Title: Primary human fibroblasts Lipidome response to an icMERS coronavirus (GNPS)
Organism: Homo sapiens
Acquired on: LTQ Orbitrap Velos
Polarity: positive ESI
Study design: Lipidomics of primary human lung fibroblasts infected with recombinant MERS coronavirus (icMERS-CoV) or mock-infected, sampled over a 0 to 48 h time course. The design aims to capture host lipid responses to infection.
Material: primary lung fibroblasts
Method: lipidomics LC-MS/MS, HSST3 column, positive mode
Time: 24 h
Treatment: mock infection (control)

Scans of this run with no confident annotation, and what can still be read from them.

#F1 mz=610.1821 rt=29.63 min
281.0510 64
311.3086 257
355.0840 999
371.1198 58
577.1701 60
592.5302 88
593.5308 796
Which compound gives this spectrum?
Likely siloxane background ion. A better scan would help confirm this.

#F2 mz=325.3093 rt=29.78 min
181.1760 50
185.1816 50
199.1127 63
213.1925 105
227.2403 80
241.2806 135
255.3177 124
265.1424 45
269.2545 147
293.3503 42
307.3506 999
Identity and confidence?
Best ion formula, uncertain: C21H41O2+. A better scan would help confirm this. Much of the strong signal is not assigned to this ion.

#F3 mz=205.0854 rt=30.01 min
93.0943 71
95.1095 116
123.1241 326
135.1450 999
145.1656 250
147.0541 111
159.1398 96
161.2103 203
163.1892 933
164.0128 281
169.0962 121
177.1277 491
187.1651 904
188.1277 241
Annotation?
Composition C12H13O3+; not identified further. A better scan would help confirm this. Much of the strong signal is not assigned to this ion.

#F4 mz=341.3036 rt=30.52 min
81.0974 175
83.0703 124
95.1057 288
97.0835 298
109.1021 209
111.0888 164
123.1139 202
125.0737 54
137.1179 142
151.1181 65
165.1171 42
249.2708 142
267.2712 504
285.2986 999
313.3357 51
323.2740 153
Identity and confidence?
Composition C21H41O3+; not identified further. A better scan would help confirm this. Much of the strong signal is not assigned to this ion.

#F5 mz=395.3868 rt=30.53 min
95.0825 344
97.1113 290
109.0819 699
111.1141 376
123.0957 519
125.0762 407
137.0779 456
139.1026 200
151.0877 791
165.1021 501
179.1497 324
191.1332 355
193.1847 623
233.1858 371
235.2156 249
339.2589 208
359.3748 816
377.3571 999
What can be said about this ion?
Composition C26H51O2+; not identified further. A better scan would help confirm this. Much of the strong signal is not assigned to this ion.

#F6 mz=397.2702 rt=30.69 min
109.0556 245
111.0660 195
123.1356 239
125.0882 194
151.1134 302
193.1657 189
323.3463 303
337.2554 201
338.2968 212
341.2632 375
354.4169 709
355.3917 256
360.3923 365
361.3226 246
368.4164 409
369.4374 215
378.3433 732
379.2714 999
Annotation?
Small ions: 111.0660 C4H7N4+.

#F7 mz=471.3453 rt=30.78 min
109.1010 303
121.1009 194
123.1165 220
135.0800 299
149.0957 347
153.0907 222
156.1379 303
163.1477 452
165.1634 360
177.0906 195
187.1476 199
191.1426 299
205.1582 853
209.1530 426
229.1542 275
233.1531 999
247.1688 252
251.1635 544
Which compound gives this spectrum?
C30H47O4+; most likely C30H46O4 as [M+H]+. No structure assigned.
Fragment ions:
m/z 109.1010 C8H13+
m/z 121.1009 C9H13+
m/z 123.1165 C9H15+
m/z 135.0800 C9H11O+
m/z 149.0957 C10H13O+
m/z 153.0907 C9H13O2+
m/z 163.1477 C12H19+
m/z 165.1634 C12H21+
m/z 177.0906 C11H13O2+
m/z 187.1476 C14H19+
m/z 191.1426 C13H19O+
m/z 205.1582 C14H21O+
m/z 209.1530 C13H21O2+
m/z 233.1531 C15H21O2+
m/z 247.1688 C16H23O2+
m/z 251.1635 C15H23O3+

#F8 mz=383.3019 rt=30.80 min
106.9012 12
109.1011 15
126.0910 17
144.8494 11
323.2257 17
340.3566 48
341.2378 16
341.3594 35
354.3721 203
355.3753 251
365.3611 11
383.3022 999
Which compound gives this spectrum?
Small ions: 126.0910 C7H12NO+, 109.1011 C8H13+.

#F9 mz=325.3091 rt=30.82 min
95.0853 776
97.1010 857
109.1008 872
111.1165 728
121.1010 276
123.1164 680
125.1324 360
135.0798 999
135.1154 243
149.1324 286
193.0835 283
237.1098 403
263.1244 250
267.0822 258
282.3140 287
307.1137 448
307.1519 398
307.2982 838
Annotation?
C21H41O2+; most likely C21H40O2 as [M+H]+. No structure assigned.
Fragment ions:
m/z 95.0853 C7H11+
m/z 97.1010 C7H13+
m/z 109.1008 C8H13+
m/z 111.1165 C8H15+
m/z 121.1010 C9H13+
m/z 123.1164 C9H15+
m/z 125.1324 C9H17+
m/z 149.1324 C11H17+
m/z 307.2982 C21H39O+ loss of H2O

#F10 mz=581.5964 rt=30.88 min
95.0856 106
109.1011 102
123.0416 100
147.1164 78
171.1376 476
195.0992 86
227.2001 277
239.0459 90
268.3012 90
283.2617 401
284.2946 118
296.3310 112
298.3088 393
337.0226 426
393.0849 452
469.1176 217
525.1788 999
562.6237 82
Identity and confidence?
Small ions: 147.1164 C11H15+, 109.1011 C8H13+, 95.0856 C7H11+.

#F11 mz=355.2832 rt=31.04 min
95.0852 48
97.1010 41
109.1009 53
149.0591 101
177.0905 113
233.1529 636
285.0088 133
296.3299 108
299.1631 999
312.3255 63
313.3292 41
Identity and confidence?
Best ion formula, uncertain: C21H39O4+. The call may need more than this one scan.

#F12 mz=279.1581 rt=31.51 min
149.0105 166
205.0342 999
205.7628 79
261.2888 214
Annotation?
Composition C16H23O4+; not identified further. A better scan would help confirm this. Much of the strong signal is not assigned to this ion.

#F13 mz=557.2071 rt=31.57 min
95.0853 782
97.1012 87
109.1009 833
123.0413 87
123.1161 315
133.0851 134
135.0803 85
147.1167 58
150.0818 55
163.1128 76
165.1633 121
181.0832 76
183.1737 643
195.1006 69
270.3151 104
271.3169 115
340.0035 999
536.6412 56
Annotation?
Small ions: 165.1633 C12H21+, 147.1167 C11H15+, 135.0803 C9H11O+, 123.1161 C9H15+, 109.1009 C8H13+, 97.1012 C7H13+, 95.0853 C7H11+.

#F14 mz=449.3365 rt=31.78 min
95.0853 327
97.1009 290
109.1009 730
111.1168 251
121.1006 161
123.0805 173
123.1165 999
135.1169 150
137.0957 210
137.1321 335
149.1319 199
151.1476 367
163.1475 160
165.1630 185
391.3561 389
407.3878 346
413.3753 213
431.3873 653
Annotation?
Small ions: 165.1630 C12H21+, 163.1475 C12H19+, 151.1476 C11H19+, 149.1319 C11H17+, 137.1321 C10H17+, 137.0957 C9H13O+, 135.1169 C10H15+, 123.1165 C9H15+, 123.0805 C8H11O+, 121.1006 C9H13+, 111.1168 C8H15+, 109.1009 C8H13+, 97.1009 C7H13+, 95.0853 C7H11+.

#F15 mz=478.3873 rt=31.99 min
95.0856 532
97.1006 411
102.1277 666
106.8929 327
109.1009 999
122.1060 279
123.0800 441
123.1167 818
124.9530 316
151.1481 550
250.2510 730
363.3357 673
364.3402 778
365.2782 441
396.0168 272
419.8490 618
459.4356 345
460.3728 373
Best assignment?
Composition C29H52NO4+; not identified further.

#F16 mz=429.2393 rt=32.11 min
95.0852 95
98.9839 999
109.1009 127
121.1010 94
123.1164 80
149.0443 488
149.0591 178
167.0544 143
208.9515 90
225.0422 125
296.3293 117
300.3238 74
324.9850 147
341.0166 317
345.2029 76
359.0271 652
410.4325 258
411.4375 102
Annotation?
Likely siloxane background ion.

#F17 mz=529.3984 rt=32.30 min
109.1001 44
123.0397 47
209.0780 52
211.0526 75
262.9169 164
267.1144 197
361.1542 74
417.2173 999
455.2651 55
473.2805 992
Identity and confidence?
Best ion formula, uncertain: C32H53N2O4+. Another ion of the same compound would help confirm this. Much of the strong signal is not assigned to this ion.

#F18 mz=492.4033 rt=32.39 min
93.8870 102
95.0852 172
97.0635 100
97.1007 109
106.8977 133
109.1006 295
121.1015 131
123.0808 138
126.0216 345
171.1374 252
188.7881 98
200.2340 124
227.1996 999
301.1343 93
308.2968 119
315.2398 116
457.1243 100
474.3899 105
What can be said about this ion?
Best ion formula, uncertain: C30H54NO4+. A better scan would help confirm this.
Fragment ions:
m/z 95.0852 C7H11+
m/z 97.1007 C7H13+
m/z 109.1006 C8H13+
m/z 121.1015 C9H13+
m/z 123.0808 C8H11O+
m/z 171.1374 C10H19O2+
m/z 227.1996 C14H27O2+

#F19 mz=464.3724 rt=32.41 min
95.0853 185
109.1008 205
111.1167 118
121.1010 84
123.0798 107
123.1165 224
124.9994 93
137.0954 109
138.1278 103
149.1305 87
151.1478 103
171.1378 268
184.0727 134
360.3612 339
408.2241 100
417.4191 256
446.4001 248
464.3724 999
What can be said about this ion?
Small ions: 171.1378 C10H19O2+, 151.1478 C11H19+, 138.1278 C9H16N+, 123.1165 C9H15+, 121.1010 C9H13+, 111.1167 C8H15+, 109.1008 C8H13+, 95.0853 C7H11+.

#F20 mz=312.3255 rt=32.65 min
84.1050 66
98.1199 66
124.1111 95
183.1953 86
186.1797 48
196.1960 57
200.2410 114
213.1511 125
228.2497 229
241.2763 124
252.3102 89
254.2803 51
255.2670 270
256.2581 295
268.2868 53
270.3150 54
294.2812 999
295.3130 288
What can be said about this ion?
Best ion formula, uncertain: C20H42NO+. A better scan would help confirm this.

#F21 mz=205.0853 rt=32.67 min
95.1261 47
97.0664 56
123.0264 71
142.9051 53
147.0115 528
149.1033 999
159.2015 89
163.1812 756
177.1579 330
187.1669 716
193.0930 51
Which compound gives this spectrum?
Composition C12H13O3+; not identified further. A better scan would help confirm this. Much of the strong signal is not assigned to this ion.

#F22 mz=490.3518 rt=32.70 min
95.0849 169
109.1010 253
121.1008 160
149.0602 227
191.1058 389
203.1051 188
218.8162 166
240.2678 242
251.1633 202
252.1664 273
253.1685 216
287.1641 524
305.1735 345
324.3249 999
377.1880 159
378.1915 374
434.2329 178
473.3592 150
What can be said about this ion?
Best ion formula, uncertain: C29H48NO5+.
Chance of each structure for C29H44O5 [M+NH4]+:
CCCCCCCCCCC(=O)OC1C=CC(=O)C2(CC(=O)OC2C=C(C)CCC=C(C)C)C1, p=14%
something else, p=86%
Fragment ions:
m/z 95.0849 C7H11+
m/z 109.1010 C8H13+
m/z 121.1008 C9H13+
m/z 149.0602 C9H9O2+
m/z 191.1058 C12H15O2+
m/z 203.1051 C13H15O2+
m/z 240.2678 C16H34N+
m/z 251.1633 C15H23O3+
m/z 287.1641 C18H23O3+
m/z 305.1735 C18H25O4+
m/z 324.3249 C21H42NO+

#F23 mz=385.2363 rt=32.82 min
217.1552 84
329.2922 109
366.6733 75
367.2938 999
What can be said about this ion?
Composition C24H33O4+; not identified further. A better scan would help confirm this. Much of the strong signal is not assigned to this ion.

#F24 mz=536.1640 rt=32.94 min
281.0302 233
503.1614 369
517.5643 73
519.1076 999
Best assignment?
Likely siloxane background ion. A better scan would help confirm this.

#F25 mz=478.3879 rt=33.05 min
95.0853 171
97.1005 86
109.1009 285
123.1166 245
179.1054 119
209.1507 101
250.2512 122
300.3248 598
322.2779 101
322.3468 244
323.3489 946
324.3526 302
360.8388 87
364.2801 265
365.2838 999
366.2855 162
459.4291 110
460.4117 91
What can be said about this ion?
Best ion formula, uncertain: C29H52NO4+.
Fragment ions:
m/z 95.0853 C7H11+
m/z 97.1005 C7H13+
m/z 109.1009 C8H13+
m/z 123.1166 C9H15+
m/z 179.1054 C11H15O2+
m/z 250.2512 C17H32N+
m/z 300.3248 C19H42NO+
m/z 322.3468 C22H44N+
m/z 365.2838 C26H37O+
